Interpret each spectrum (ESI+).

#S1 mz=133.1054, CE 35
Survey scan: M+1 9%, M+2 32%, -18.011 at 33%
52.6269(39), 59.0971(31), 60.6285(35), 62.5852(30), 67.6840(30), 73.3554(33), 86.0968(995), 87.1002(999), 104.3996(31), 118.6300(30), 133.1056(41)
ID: Composition C6H14NO2+; not identified further. The selected precursor is its M+1 isotope peak. tR 4.8 min.

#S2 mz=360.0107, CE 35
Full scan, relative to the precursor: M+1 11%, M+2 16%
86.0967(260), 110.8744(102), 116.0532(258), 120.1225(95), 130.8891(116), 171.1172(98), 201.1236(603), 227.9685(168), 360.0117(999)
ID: Mass differences fit C5H8O4 to 227.9685. tR 4.7 min.

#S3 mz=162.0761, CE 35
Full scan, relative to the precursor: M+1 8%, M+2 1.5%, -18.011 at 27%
56.0498(127) C3H6N+, 84.0448(999) C4H6NO+, 102.0555(117) C4H8NO2+, 116.0709(28), 144.0660(144) C6H10NO3+
ID: Tentatively methyl glutamate, COC(=O)C(N)CCC(=O)O or a related isomer (C6H11NO4, [M+H]+). Likely class: Carboxylic acids and derivatives. Estimated probability 0.52. tR 4.7 min.
Ranked candidates for C6H11NO4 [M+H]+: 0.49 methyl glutamate, COC(=O)C(N)CCC(=O)O; 0.51 not listed

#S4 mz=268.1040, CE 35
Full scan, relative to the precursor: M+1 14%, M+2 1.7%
56.9677(22), 59.0494(66) C3H7O+, 86.0967(28), 112.8960(78), 136.0623(999) C5H6N5+ protonated adenine, 137.0462(162) C5H5N4O+, 144.9598(24), 168.8008(20), 268.1051(42) C10H14N5O4+ (precursor)
ID: Likely Adenosine, Nc1ncnc2c1ncn2C1OC(CO)C(O)C1O (C10H13N5O4, [M+H]+). Likely class: Purine nucleosides. Estimated probability 0.82. tR 4.7 min.
Ranked candidates for C10H13N5O4 [M+H]+: 0.82 Adenosine, Nc1ncnc2c1ncn2C1OC(CO)C(O)C1O; 0.18 not listed

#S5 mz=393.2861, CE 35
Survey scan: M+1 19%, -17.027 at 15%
56.9409(31), 57.0701(71) C4H9+, 112.8961(238), 114.8933(133), 235.1940(39), 247.1588(38), 302.1875(66), 376.2607(999) C21H34N3O3+
ID: Tentatively CC(C)(C)C(=O)Nc1cc(NC(=O)C(C)(C)C)cc(NC(=O)C(C)(C)C)c1 or a related isomer (C21H33N3O3, [M+NH4]+). Likely class: Benzene and substituted derivatives. Estimated probability 0.51. tR 4.7 min.
Ranked candidates for C21H33N3O3 [M+NH4]+: 0.36 CC(C)(C)C(=O)Nc1cc(NC(=O)C(C)(C)C)cc(NC(=O)C(C)(C)C)c1; 0.64 not listed

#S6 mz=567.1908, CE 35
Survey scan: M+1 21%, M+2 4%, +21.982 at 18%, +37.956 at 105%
152.0574(999) C5H6N5O+, 284.0999(110) C10H14N5O5+
ID: Composition C20H27N10O10+; not identified further. Estimated probability 0.92. tR 4.8 min.
Ranked candidates for C10H13N5O5 [2M+H]+: 0.30 Guanosine, Nc1nc2c(ncn2C2OC(CO)C(O)C2O)c(=O)[nH]1; 0.03 Crotonoside, Nc1nc(O)nc2c1ncn2C1OC(CO)C(O)C1O; 0.67 not listed

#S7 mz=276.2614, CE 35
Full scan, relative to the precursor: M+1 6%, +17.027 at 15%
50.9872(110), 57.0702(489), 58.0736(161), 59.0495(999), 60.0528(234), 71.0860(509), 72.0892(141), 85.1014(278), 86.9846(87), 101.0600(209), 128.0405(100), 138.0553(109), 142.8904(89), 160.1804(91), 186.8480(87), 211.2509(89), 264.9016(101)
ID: Likely formula C16H34O3 ([M+H]+, ion C16H35O3+). The selected precursor is its M+1 isotope peak. Estimated probability 0.91. tR 4.7 min.

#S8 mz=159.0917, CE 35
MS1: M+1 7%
100.0007(70), 109.8817(64), 111.1423(66), 115.0545(313) C9H7+, 116.0504(74) C8H6N+, 117.0577(416) C8H7N+•, 130.0655(439) C9H8N+, 132.0813(999) C9H10N+, 142.0658(163) C10H8N+, 146.8092(70), 159.0924(697) C10H11N2+ (precursor)
ID: Likely formula C10H10N2 ([M+H]+, ion C10H11N2+). Estimated probability 0.79. tR 4.7 min.
Ranked candidates for C10H10N2 [M+H]+: 0.15 1,2,3,4-tetrahydropyrrolo[2,3-b]indole, c1ccc2c3c([nH]c2c1)NCC3; 0.85 not listed

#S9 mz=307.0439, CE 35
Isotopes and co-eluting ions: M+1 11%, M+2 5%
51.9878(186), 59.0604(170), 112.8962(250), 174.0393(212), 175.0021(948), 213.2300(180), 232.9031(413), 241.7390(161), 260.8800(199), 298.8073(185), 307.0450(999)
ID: Composition C10H12KN4O5+; not identified further. Another ion of the same compound would help confirm this. tR 4.7 min.

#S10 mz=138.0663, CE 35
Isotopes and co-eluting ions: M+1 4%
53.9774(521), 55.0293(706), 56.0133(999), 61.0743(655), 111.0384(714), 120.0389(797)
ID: Best ion formula, uncertain: C6H8N3O+. tR 4.7 min.

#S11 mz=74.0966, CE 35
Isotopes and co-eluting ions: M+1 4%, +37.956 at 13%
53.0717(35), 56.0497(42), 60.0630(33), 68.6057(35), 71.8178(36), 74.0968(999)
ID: Best ion formula, uncertain: C4H12N+. tR 4.7 min.

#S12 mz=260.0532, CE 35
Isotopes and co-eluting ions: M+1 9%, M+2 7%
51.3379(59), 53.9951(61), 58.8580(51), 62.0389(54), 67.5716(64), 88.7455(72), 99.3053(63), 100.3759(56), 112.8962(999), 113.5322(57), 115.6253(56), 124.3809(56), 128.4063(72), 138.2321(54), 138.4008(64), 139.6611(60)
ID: Best ion formula, uncertain: C6H15NO8P+. A better scan would help confirm this. Much of the strong signal is not assigned to this ion. tR 4.6 min.

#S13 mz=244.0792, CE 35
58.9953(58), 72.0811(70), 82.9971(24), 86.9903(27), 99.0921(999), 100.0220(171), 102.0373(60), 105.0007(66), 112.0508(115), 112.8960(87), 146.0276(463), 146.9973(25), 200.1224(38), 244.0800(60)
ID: Composition C8H15NNaO6+; not identified further. Another ion of the same compound would help confirm this. Much of the strong signal is not assigned to this ion. The spectrum may be mixed. tR 4.7 min.

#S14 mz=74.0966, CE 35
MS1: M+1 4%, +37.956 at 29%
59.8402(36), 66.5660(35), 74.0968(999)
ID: Best ion formula, uncertain: C4H12N+. A better scan would help confirm this. tR 4.6 min.

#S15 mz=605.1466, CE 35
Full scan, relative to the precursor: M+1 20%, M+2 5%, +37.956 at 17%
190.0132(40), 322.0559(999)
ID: Composition C20H26KN10O10+; not identified further. Another ion of the same compound would help confirm this. Estimated probability 0.91. tR 4.8 min.

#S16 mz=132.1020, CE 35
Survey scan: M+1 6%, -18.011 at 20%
86.0970(999) C5H12N+, 132.1024(26) C6H14NO2+ (precursor)
ID: Likely formula C6H13NO2 ([M+H]+, ion C6H14NO2+). Likely class: Carboxylic acids and derivatives. A better scan would help confirm this. Estimated probability 0.92. tR 4.7 min.
Ranked candidates for C6H13NO2 [M+H]+: 0.28 Leucine, CC(C)CC(N)C(=O)O; 0.07 Isoleucine, CCC(C)C(N)C(=O)O; 0.04 Norleucine, CCCCC(N)C(=O)O; 0.61 not listed

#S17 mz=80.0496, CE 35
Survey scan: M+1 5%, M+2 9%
53.0389(96) C4H5+, 72.0514(9), 80.0499(999) C5H6N+ (precursor)
ID: Composition C5H6N+; not identified further. A better scan would help confirm this. Estimated probability 0.98. tR 4.6 min.

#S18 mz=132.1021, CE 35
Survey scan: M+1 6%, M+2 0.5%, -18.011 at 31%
86.0970(999) C5H12N+, 132.1025(23) C6H14NO2+ (precursor)
ID: Likely formula C6H13NO2 ([M+H]+, ion C6H14NO2+). Likely class: Carboxylic acids and derivatives. Estimated probability 0.99. tR 4.8 min.
Ranked candidates for C6H13NO2 [M+H]+: 0.47 Leucine, CC(C)CC(N)C(=O)O; 0.12 Isoleucine, CCC(C)C(N)C(=O)O; 0.03 Norleucine, CCCCC(N)C(=O)O; 0.38 not listed

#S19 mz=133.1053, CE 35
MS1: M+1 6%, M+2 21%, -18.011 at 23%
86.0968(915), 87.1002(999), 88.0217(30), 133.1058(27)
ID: Composition C6H14NO2+; not identified further. The selected precursor is its M+1 isotope peak. tR 4.7 min.

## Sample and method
Organism: Vibrio cholerae
MS platform: Thermo Fusion Orbitrap
Study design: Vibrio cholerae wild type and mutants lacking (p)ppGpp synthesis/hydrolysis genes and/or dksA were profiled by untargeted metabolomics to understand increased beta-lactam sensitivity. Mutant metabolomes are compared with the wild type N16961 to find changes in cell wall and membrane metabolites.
Material: bacterial cells
Method: hilic pos
Strain: N16961 background
Project: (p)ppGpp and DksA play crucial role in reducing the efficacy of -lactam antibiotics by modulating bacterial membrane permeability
